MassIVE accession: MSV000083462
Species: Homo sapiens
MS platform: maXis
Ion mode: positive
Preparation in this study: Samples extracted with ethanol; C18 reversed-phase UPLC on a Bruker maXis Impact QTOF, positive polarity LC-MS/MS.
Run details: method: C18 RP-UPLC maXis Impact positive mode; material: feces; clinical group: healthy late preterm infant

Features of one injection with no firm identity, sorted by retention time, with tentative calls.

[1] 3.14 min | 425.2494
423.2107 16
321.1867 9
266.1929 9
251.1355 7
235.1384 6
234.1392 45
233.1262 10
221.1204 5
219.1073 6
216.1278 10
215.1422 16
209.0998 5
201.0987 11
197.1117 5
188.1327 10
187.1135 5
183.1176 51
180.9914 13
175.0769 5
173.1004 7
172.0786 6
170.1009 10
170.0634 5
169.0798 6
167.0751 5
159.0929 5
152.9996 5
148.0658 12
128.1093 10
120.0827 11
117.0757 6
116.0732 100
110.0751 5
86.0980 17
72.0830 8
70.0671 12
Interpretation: Low-mass fragments fit 128.1093 C7H14NO+, 86.0980 C5H12N+, 72.0830 C4H10N+, 70.0671 C4H8N+. No formula scored well. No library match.

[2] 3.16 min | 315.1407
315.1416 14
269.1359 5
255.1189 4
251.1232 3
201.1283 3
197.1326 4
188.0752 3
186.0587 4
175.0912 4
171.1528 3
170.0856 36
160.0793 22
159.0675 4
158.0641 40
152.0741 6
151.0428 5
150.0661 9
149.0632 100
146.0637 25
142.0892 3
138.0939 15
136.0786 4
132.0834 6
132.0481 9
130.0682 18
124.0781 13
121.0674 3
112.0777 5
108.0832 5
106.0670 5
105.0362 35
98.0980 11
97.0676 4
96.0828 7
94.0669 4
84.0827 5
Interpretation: Low-mass fragments fit 138.0939 C8H12NO+, 124.0781 C7H10NO+, 108.0832 C7H10N+, 98.0980 C6H12N+, 96.0828 C6H10N+. Ranked ion formulas (unconfirmed): C14H23N2O4S+ 0.12. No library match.

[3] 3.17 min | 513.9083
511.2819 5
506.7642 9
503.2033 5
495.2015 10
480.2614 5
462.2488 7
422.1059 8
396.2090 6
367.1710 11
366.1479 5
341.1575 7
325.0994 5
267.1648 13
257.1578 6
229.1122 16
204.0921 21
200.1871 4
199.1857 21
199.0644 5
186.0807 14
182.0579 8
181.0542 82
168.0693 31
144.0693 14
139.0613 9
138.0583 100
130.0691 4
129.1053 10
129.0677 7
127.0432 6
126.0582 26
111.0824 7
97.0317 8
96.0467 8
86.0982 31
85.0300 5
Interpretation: Low-mass fragments fit 96.0467 C5H6NO+, 86.0982 C5H12N+. No formula scored well. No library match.

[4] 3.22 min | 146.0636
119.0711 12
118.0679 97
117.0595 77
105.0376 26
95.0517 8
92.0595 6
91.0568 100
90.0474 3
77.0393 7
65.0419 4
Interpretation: Ranked ion formulas (unconfirmed): C6H12NOS+ 0.86. Under C6H12NOS+: assigned ions: 118.0679 C5H12NS+, 105.0376 C4H9OS+, 91.0568 C4H11S+, 77.0393 C6H5+. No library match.

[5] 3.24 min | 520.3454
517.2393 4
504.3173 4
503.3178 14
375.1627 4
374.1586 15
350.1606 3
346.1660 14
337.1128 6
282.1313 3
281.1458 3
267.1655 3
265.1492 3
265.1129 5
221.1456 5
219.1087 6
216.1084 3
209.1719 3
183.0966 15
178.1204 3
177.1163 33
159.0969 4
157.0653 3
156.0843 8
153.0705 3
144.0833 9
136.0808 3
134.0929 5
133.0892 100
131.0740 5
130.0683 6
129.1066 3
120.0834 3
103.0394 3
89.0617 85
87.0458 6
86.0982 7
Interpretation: Neutral losses: NH3 to 503.3178. Low-mass fragments fit 89.0617 C4H9O2+, 87.0458 C4H7O2+, 86.0982 C5H12N+. No formula scored well. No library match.

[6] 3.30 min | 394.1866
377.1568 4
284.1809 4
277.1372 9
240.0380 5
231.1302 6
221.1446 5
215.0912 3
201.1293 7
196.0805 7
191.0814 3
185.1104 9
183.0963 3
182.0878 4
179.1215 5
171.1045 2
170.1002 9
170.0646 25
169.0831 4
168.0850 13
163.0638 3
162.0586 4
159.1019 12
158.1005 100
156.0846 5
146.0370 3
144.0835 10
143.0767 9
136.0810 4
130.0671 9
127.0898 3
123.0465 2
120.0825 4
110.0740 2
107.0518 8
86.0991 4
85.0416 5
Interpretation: Ranked ion formulas (unconfirmed): C16H32N3O4S2+ 0.09. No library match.

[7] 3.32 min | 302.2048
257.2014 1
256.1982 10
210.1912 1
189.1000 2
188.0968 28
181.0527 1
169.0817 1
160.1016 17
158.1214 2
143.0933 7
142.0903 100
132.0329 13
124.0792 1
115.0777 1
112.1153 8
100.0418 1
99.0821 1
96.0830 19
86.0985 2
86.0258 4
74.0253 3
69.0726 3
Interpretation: Neutral losses: CH2O2 to 256.1982. Low-mass fragments fit 96.0830 C6H10N+. No formula scored well. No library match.

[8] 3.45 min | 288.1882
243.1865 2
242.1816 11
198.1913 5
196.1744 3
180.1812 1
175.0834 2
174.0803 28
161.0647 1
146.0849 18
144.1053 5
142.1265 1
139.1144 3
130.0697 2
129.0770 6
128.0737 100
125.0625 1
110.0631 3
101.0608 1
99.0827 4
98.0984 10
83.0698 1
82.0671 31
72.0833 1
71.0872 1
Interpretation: Neutral losses: CH2O2 to 242.1816. Low-mass fragments fit 98.0984 C6H12N+, 82.0671 C5H8N+. No formula scored well. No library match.

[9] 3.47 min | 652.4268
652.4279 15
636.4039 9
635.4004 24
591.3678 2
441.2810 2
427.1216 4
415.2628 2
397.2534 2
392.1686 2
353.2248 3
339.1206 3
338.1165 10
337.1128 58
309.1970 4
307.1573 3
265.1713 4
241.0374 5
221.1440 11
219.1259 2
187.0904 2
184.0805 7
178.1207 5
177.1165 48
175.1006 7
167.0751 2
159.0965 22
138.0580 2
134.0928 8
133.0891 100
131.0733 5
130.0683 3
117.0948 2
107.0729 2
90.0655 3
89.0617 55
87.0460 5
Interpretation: Neutral losses: NH3 to 635.4004. Low-mass fragments fit 89.0617 C4H9O2+, 87.0460 C4H7O2+. No formula scored well. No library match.

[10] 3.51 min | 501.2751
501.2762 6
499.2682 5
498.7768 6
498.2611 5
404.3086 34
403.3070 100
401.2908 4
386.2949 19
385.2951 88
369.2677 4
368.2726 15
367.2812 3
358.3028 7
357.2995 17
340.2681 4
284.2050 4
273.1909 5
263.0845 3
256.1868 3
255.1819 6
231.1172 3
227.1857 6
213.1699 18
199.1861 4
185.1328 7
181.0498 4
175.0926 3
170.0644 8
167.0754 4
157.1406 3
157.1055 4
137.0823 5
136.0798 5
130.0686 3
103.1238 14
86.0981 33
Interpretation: Low-mass fragments fit 103.1238 C5H15N2+, 86.0981 C5H12N+. No formula scored well. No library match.

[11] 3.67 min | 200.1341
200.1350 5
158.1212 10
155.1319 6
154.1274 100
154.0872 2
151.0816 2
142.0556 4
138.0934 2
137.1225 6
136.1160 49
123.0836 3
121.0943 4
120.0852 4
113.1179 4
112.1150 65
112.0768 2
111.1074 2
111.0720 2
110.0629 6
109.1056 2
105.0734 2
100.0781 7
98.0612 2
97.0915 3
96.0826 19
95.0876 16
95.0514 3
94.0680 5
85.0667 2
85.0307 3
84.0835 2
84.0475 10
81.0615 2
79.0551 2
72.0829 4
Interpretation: No formula scored well. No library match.

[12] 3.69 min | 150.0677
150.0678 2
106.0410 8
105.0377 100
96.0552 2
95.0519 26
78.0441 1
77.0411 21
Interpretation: Ion formula probably C7H8N3O+. This scan alone may not settle the call. Much of the strong signal is not assigned to this ion.

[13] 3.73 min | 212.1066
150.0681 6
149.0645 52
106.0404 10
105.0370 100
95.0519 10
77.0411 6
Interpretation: Ranked ion formulas (unconfirmed): C6H18N3O3S+ 0.09. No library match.

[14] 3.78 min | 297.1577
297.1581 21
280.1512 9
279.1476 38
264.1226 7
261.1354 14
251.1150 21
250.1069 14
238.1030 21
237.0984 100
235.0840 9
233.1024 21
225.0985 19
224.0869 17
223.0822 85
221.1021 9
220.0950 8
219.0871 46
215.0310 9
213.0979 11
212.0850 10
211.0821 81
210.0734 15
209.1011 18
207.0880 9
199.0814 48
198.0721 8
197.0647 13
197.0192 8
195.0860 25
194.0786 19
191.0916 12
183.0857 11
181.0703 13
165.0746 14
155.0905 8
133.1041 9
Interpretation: Ion C18H21N2O2+, likely [M+H]+ of C18H20N2O2; structure open. Much of the strong signal is not assigned to this ion.

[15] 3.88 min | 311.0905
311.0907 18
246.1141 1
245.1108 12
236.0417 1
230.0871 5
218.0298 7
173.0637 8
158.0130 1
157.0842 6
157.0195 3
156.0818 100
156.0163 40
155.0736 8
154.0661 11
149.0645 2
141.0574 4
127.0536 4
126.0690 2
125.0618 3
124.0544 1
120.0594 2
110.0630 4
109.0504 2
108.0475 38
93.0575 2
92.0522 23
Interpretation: No formula scored well. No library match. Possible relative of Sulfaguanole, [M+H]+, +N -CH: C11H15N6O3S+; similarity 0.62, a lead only.

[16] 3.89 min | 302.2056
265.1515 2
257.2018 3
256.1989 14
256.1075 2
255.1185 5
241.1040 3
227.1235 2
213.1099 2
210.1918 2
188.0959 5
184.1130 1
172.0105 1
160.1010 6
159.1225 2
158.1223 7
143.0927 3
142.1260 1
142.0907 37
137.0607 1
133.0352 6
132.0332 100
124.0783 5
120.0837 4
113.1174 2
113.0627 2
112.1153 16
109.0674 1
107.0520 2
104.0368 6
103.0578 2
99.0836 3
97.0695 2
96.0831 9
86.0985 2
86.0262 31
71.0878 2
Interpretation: Neutral losses: CH2O2 to 256.1989. Low-mass fragments fit 96.0831 C6H10N+. No formula scored well. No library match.
